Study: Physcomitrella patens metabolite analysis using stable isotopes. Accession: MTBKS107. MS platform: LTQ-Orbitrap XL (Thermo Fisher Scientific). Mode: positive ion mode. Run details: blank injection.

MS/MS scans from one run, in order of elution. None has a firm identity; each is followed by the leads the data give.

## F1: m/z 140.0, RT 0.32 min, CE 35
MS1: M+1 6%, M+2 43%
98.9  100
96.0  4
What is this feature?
Likely inorganic or metal-containing ion.

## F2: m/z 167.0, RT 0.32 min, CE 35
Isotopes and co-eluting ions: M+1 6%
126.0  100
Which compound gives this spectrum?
Likely inorganic or metal-containing ion.

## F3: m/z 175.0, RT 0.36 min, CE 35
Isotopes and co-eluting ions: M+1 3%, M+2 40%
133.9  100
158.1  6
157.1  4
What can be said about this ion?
Likely inorganic or metal-containing ion.
